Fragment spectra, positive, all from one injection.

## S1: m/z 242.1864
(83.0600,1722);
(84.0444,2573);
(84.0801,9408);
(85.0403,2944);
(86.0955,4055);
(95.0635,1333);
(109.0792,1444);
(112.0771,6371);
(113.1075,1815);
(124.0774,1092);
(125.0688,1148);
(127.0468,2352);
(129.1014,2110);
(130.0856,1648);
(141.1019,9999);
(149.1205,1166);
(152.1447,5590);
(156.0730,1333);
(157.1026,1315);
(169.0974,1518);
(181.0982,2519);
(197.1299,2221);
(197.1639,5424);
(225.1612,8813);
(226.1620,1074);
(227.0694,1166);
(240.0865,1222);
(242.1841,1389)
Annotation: Ion formula probably C12H24N3O2+. Estimated probability 0.77. RT = 1.3 min.
Peak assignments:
  m/z 83.0600 C4H7N2+
  m/z 84.0444 C4H6NO+
  m/z 84.0801 C5H10N+
  m/z 85.0403 C3H5N2O+
  m/z 86.0955 C5H12N+
  m/z 113.1075 C6H13N2+
  m/z 129.1014 C6H13N2O+
  m/z 130.0856 C6H12NO2+
  m/z 141.1019 C7H13N2O+
  m/z 149.1205 C10H15N+•
  m/z 169.0974 C8H13N2O2+ (loss of C4H11N)
  m/z 197.1639 C11H21N2O+ (loss of CH3NO)
  m/z 242.1841 C12H24N3O2+ (precursor)
Structure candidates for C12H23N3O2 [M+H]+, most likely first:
  3-(4-aminobutyl)-6-(2-methylpropyl)piperazine-2,5-dione, CC(C)CC1NC(=O)C(CCCCN)NC1=O (0.21)
  other (0.79)

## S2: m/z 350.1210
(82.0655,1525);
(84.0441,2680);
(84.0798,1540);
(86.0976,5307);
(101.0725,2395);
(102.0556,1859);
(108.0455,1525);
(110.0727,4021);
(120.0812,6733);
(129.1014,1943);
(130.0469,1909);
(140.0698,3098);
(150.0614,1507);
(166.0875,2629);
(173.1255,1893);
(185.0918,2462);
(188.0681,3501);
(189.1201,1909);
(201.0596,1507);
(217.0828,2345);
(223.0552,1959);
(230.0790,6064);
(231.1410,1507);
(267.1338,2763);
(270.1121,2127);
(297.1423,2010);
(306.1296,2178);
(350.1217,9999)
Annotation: Ion formula probably C15H21NNaO7+. Estimated probability 0.53. RT = 1.1 min.
Peak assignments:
  m/z 82.0655 C5H8N+
  m/z 84.0441 C4H6NO+
  m/z 84.0798 C5H10N+
  m/z 102.0556 C4H8NO2+
  m/z 120.0812 C8H10N+
  m/z 130.0469 C3H9NNaO3+
  m/z 140.0698 C7H10NO2+
  m/z 188.0681 C9H11NNaO2+
  m/z 217.0828 C11H14NaO3+
  m/z 230.0790 C11H13NNaO3+
  m/z 306.1296 C14H21NNaO5+ (loss of CO2)
  m/z 350.1217 C15H21NNaO7+ (precursor)

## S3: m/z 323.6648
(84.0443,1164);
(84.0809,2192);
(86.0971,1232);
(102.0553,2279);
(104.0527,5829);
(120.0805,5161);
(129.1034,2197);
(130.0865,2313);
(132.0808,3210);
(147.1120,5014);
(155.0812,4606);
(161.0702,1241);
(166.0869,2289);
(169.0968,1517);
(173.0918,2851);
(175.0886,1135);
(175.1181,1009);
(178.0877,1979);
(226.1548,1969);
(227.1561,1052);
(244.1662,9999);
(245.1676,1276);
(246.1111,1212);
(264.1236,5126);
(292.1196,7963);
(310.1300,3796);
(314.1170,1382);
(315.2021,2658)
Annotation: Small ions: 120.0805 C8H10N+, 102.0553 C4H8NO2+, 86.0971 C5H12N+, 84.0809 C5H10N+, 84.0443 C4H6NO+. Formula: undetermined. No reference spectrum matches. RT = 1.1 min

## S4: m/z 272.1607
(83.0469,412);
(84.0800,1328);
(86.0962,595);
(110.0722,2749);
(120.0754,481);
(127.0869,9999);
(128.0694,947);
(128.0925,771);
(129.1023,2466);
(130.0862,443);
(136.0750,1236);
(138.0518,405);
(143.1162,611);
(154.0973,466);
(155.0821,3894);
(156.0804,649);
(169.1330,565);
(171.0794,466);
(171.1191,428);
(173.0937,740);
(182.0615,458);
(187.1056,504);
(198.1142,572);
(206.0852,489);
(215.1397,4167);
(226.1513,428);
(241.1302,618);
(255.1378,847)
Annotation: Tentatively Gly-Pro-Val, CC(C)C(NC(=O)C1CCCN1C(=O)CN)C(=O)O or a related isomer (C12H21N3O4, [M+H]+). Estimated probability 0.63. RT = 1.1 min.
Peak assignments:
  m/z 84.0800 C5H10N+
  m/z 86.0962 C5H12N+
  m/z 127.0869 C6H11N2O+
  m/z 129.1023 C6H13N2O+
  m/z 130.0862 C6H12NO2+
  m/z 136.0750 C8H10NO+
  m/z 154.0973 C7H12N3O+
  m/z 155.0821 C7H11N2O2+
  m/z 156.0804 C11H10N+
  m/z 169.1330 C9H17N2O+
  m/z 215.1397 C10H19N2O3+ (loss of C2H3NO)
Structure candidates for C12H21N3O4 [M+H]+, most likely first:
  Gly-Pro-Val, CC(C)C(NC(=O)C1CCCN1C(=O)CN)C(=O)O (0.63)
  other (0.37)

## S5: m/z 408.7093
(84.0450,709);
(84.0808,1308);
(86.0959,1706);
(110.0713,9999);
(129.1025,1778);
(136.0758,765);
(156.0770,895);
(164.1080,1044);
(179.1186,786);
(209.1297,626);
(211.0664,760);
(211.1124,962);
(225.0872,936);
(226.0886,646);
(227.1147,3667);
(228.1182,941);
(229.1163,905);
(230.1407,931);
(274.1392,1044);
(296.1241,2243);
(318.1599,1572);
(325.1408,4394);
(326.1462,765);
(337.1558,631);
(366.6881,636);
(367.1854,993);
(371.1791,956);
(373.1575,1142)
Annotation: Small ions: 136.0758 C8H10NO+, 129.1025 C6H13N2O+, 86.0959 C5H12N+, 84.0808 C5H10N+, 84.0450 C4H6NO+. Formula: undetermined. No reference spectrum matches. RT = 0.9 min

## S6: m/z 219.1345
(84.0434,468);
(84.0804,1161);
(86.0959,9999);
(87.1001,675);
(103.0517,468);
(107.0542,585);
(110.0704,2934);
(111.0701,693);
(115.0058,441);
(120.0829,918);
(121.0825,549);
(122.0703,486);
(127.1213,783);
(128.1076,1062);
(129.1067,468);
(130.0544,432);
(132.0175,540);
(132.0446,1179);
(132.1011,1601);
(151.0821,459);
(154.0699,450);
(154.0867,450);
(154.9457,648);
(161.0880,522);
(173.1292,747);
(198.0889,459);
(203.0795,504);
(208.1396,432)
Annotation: Likely formula C9H18N2O4 ([M+H]+, ion C9H19N2O4+). Estimated probability 0.80. RT = 1.0 min.
Peak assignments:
  m/z 84.0804 C5H10N+
  m/z 86.0959 C5H12N+
  m/z 128.1076 C7H14NO+ (loss of C2H5NO3)
  m/z 132.1011 C6H14NO2+ (loss of C3H5NO2)
  m/z 154.0867 C8H12NO2+ (loss of CH7NO2)
  m/z 173.1292 C8H17N2O2+ (loss of CH2O2)

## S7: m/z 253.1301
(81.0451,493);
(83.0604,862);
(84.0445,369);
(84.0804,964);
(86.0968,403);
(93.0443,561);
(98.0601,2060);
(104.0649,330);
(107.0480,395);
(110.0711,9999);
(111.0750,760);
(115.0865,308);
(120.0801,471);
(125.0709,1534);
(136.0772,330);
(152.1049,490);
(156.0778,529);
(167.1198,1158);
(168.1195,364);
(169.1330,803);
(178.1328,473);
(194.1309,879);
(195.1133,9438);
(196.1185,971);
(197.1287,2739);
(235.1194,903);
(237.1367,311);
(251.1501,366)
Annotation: Tentatively Pro-His, O=C(O)C(Cc1cnc[nH]1)NC(=O)C1CCCN1 or a related isomer (C11H16N4O3, [M+H]+). Likely class: Carboxylic acids and derivatives. Estimated probability 0.51. RT = 1.1 min.
Peak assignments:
  m/z 81.0451 C4H5N2+
  m/z 83.0604 C4H7N2+
  m/z 84.0804 C5H10N+
  m/z 86.0968 C5H12N+
  m/z 93.0443 C5H5N2+
  m/z 98.0601 C5H8NO+
  m/z 110.0711 C5H8N3+
  m/z 120.0801 C8H10N+
  m/z 125.0709 C6H9N2O+
  m/z 169.1330 C9H17N2O+ (loss of C2N2O2)
  m/z 178.1328 C10H16N3+ (loss of CHNO3)
  m/z 195.1133 C10H15N2O2+ (loss of CH2N2O)
  m/z 197.1287 C10H17N2O2+ (loss of CN2O)
  m/z 235.1194 C11H15N4O2+ (loss of H2O)
Structure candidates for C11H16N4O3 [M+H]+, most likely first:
  Pro-His, O=C(O)C(Cc1cnc[nH]1)NC(=O)C1CCCN1 (0.39)
  Histidylproline, NC(Cc1c[nH]cn1)C(=O)N1CCCC1C(=O)O (0.06)
  other (0.55)

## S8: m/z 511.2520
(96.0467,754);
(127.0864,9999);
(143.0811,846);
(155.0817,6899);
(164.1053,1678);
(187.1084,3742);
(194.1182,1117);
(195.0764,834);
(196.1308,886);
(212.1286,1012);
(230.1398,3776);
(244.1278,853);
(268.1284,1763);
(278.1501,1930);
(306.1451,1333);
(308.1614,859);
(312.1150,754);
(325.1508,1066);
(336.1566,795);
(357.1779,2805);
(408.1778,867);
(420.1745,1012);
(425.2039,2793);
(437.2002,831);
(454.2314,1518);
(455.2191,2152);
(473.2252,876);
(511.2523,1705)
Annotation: Tentatively CC(NC(=O)C1CCCN1C(=O)CNC(=O)C1CC(O)CN1C(=O)C1CCCN1C(=O)CN)C(=O)O or a related isomer (C22H34N6O8, [M+H]+). Estimated probability 0.67. RT = 1.2 min.
Peak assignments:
  m/z 127.0864 C6H11N2O+
  m/z 143.0811 C6H11N2O2+
  m/z 155.0817 C7H11N2O2+
  m/z 164.1053 C8H12N4+•
  m/z 187.1084 C8H15N2O3+
  m/z 194.1182 C11H16NO2+
  m/z 195.0764 C9H11N2O3+
  m/z 212.1286 C11H18NO3+
  m/z 268.1284 C12H18N3O4+
  m/z 278.1501 C14H20N3O3+
  m/z 306.1451 C15H20N3O4+
  m/z 308.1614 C15H22N3O4+
  m/z 312.1150 C8H18N5O8+
  m/z 325.1508 C14H21N4O5+
  m/z 357.1779 C15H25N4O6+
  m/z 425.2039 C19H29N4O7+ (loss of C3H6N2O)
  m/z 454.2314 C20H32N5O7+ (loss of C2H3NO)
  m/z 511.2523 C22H35N6O8+ (precursor)
Structure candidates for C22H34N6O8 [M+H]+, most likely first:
  CC(NC(=O)C1CCCN1C(=O)CNC(=O)C1CC(O)CN1C(=O)C1CCCN1C(=O)CN)C(=O)O (0.67)
  other (0.33)

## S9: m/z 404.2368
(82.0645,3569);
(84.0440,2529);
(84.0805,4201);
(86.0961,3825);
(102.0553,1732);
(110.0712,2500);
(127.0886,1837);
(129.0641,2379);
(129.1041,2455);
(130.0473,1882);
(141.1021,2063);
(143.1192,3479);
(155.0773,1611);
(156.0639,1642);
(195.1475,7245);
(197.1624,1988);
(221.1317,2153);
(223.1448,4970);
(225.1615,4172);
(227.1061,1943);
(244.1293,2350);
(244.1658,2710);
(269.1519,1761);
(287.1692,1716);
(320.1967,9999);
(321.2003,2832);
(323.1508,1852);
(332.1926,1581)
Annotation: Ion formula probably C18H34N3O7+. This scan alone may not settle the call. Estimated probability 0.68. RT = 1.3 min.
Peak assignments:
  m/z 82.0645 C5H8N+
  m/z 84.0440 C4H6NO+
  m/z 84.0805 C5H10N+
  m/z 86.0961 C5H12N+
  m/z 102.0553 C4H8NO2+
  m/z 110.0712 C5H8N3+
  m/z 141.1021 C7H13N2O+
  m/z 221.1317 C17H17+
  m/z 223.1448 C12H19N2O2+
  m/z 227.1061 C15H15O2+
  m/z 244.1293 C10H18N3O4+
  m/z 244.1658 C11H22N3O3+
  m/z 269.1519 C16H19N3O+•
  m/z 320.1967 C17H26N3O3+ (loss of CH8O4)

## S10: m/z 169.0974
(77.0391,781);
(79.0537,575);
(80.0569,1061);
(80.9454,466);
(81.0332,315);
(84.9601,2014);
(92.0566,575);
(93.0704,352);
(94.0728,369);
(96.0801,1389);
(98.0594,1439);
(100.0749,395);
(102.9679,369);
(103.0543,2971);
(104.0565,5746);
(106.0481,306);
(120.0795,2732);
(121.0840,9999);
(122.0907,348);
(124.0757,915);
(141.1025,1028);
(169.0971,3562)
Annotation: Ion formula probably C8H13N2O2+. Much of the strong signal is not assigned to this ion. RT = 1.2 min

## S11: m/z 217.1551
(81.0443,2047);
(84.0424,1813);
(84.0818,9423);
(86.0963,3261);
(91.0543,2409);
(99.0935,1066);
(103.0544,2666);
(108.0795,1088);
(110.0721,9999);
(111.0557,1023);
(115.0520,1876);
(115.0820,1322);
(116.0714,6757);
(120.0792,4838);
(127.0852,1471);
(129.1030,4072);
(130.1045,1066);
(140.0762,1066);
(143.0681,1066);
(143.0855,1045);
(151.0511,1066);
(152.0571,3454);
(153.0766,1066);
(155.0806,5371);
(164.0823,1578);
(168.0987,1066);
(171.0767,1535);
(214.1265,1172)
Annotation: Tentatively Ornithine-C5:0, CCCCC(=O)NC(CCCN)C(=O)O or a related isomer (C10H20N2O3, [M+H]+). This scan alone may not settle the call. Estimated probability 0.57. RT = 1.0 min.
Peak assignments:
  m/z 81.0443 C4H5N2+
  m/z 84.0818 C5H10N+
  m/z 86.0963 C5H12N+
  m/z 91.0543 C7H7+
  m/z 103.0544 C8H7+
  m/z 111.0557 C5H7N2O+
  m/z 116.0714 C5H10NO2+
  m/z 129.1030 C6H13N2O+ (loss of C4H8O2)
  m/z 155.0806 C7H11N2O2+ (loss of C3H10O)
Structure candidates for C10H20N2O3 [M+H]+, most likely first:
  Lys-C4:0, CCCC(=O)NC(CCCCN)C(=O)O (0.12)
  Ornithine-C5:0, CCCCC(=O)NC(CCCN)C(=O)O (0.04)
  other (0.84)

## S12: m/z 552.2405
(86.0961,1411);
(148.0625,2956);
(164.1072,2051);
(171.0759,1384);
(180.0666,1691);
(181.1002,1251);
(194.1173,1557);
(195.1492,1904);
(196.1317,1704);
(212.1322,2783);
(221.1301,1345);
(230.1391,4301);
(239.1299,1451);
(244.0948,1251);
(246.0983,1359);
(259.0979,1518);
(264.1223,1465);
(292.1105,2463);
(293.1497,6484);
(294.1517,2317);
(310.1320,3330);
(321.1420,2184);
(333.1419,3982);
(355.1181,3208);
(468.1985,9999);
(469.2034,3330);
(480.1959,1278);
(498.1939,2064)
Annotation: Likely formula C22H37N3O13 ([M+H]+, ion C22H38N3O13+). This scan alone may not settle the call. Estimated probability 0.72. RT = 1.3 min.
Peak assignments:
  m/z 86.0961 C5H12N+
  m/z 148.0625 C8H8N2O+•
  m/z 164.1072 C10H14NO+
  m/z 171.0759 C7H11N2O3+
  m/z 181.1002 C14H13+
  m/z 194.1173 C11H16NO2+
  m/z 195.1492 C11H19N2O+
  m/z 230.1391 C11H20NO4+
  m/z 239.1299 C16H17NO+•
  m/z 244.0948 C11H16O6+•
  m/z 246.0983 C10H16NO6+
  m/z 259.0979 C15H15O4+
  m/z 264.1223 C14H18NO4+
  m/z 293.1497 C15H21N2O4+
  m/z 333.1419 C14H23NO8+•
  m/z 468.1985 C21H30N3O9+ (loss of CH8O4)
  m/z 480.1959 C22H30N3O9+ (loss of H8O4)
  m/z 498.1939 C18H32N3O13+ (loss of C4H6)

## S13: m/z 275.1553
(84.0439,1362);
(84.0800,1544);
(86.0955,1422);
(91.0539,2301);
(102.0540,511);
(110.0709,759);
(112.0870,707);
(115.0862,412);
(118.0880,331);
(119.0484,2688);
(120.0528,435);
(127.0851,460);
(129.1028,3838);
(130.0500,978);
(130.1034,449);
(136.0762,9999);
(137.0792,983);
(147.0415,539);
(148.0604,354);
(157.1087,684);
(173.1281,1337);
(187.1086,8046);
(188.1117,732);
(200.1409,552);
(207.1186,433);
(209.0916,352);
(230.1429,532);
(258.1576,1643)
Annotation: Small ions: 129.1028 C6H13N2O+, 91.0539 C7H7+, 86.0955 C5H12N+, 84.0800 C5H10N+. Formula: undetermined. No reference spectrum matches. RT = 1.0 min

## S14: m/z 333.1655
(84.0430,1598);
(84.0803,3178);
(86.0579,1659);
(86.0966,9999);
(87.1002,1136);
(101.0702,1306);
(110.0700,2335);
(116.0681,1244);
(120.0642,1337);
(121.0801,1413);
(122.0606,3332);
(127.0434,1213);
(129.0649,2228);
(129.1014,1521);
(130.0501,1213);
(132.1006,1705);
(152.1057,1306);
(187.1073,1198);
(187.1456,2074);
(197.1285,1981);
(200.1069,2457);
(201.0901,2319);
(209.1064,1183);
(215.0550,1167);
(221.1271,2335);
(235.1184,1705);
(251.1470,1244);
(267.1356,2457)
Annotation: Ion formula probably C14H25N2O7+. Another ion of the same compound would help confirm this. Estimated probability 0.64. RT = 1.3 min.
Peak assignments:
  m/z 84.0803 C5H10N+
  m/z 86.0966 C5H12N+
  m/z 101.0702 C4H9N2O+
  m/z 122.0606 C7H8NO+
  m/z 129.0649 C5H9N2O2+
  m/z 129.1014 C6H13N2O+
  m/z 130.0501 C5H8NO3+
  m/z 187.1073 C8H15N2O3+
  m/z 197.1285 C10H17N2O2+
  m/z 200.1069 C13H14NO+
  m/z 201.0901 C13H13O2+
  m/z 215.0550 C9H11O6+
  m/z 221.1271 C12H17N2O2+
  m/z 235.1184 C10H19O6+ (loss of C4H6N2O)

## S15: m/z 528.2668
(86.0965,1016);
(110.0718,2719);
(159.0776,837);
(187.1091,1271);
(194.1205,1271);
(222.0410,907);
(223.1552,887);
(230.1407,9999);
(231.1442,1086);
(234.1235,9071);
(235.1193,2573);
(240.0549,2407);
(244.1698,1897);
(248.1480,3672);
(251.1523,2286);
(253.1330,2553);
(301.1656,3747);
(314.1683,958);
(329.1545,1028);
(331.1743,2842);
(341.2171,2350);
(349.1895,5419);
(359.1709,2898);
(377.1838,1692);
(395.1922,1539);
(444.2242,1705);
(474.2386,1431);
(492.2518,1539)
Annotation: Likely formula C23H37N5O9 ([M+H]+, ion C23H38N5O9+). Estimated probability 0.79. RT = 1.1 min.
Peak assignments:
  m/z 86.0965 C5H12N+
  m/z 110.0718 C5H8N3+
  m/z 230.1407 C12H16N5+
  m/z 234.1235 C12H16N3O2+
  m/z 235.1193 C11H15N4O2+
  m/z 244.1698 C16H22NO+
  m/z 251.1523 C14H21NO3+•
  m/z 253.1330 C16H17N2O+
  m/z 329.1545 C11H25N2O9+
  m/z 331.1743 C16H27O7+
  m/z 359.1709 C17H27O8+
  m/z 395.1922 C18H27N4O6+
Structure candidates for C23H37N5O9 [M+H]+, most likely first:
  CC(C)CC(NCC(=O)C(O)C(O)C(O)CO)C(=O)NC(Cc1cnc[nH]1)C(=O)N1CCCC1C(=O)O (in silico) (0.17)
  CCC(C)C(NCC(=O)C(O)C(O)C(O)CO)C(=O)NC(Cc1cnc[nH]1)C(=O)N1CCCC1C(=O)O (in silico) (0.03)
  other (0.80)

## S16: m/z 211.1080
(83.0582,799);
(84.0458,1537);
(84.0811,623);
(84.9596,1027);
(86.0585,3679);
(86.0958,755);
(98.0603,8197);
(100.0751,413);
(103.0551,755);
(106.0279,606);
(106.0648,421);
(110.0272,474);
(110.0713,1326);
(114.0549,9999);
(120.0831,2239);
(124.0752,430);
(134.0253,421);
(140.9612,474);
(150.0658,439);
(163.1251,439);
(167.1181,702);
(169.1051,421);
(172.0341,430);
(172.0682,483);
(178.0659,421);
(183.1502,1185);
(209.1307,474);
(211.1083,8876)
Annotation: Likely formula C10H14N2O3 ([M+H]+, ion C10H15N2O3+). This scan alone may not settle the call. Estimated probability 0.73. RT = 1.2 min.
Peak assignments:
  m/z 84.0811 C5H10N+
  m/z 86.0958 C5H12N+
  m/z 98.0603 C5H8NO+
  m/z 100.0751 C5H10NO+
  m/z 103.0551 C8H7+
  m/z 106.0279 C6H4NO+
  m/z 106.0648 C7H8N+
  m/z 114.0549 C5H8NO2+ (loss of C5H7NO)
  m/z 124.0752 C7H10NO+ (loss of C3H5NO2)
  m/z 167.1181 C9H15N2O+ (loss of CO2)
  m/z 211.1083 C10H15N2O3+ (precursor)

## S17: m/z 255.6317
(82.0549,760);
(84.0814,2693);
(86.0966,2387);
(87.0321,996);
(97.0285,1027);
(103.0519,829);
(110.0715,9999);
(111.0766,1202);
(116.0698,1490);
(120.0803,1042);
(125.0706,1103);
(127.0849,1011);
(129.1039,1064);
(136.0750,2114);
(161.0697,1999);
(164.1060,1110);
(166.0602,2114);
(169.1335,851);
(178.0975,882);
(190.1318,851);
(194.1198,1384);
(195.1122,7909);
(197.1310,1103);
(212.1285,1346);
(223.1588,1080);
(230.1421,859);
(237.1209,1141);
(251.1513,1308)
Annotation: Formula: undetermined. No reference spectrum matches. RT = 1.1 min

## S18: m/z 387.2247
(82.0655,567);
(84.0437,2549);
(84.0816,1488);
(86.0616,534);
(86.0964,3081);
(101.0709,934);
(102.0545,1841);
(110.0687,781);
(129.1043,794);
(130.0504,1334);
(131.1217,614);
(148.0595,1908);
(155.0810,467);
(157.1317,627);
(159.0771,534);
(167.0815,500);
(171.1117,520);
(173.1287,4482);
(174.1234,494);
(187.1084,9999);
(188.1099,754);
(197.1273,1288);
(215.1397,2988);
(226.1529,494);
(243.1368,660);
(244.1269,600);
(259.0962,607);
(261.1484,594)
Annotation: Ion formula probably C17H31N4O6+. Estimated probability 0.67. RT = 1.3 min.
Peak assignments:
  m/z 82.0655 C5H8N+
  m/z 84.0437 C4H6NO+
  m/z 84.0816 C5H10N+
  m/z 86.0964 C5H12N+
  m/z 101.0709 C4H9N2O+
  m/z 102.0545 C4H8NO2+
  m/z 130.0504 C5H8NO3+
  m/z 148.0595 C5H10NO4+
  m/z 155.0810 C7H11N2O2+
  m/z 159.0771 C6H11N2O3+
  m/z 167.0815 C8H11N2O2+
  m/z 173.1287 C8H17N2O2+
  m/z 174.1234 C7H16N3O2+
  m/z 187.1084 C8H15N2O3+
  m/z 197.1273 C10H17N2O2+
  m/z 215.1397 C10H19N2O3+

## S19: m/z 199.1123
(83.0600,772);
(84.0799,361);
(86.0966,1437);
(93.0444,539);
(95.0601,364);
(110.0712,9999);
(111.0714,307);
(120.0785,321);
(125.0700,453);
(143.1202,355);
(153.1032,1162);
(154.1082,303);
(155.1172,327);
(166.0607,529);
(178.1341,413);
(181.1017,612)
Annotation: Formula: undetermined. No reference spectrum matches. RT = 1.0 min

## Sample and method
Organism: Cutibacterium acnes
Mass spectrometer: maXis
Time: 72 h anaerobic incubation
Medium: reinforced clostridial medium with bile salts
Extract: methanol
Material: bacterial culture
Method: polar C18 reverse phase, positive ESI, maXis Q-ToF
Strain: Propionibacterium acnes HL036PA3
Project: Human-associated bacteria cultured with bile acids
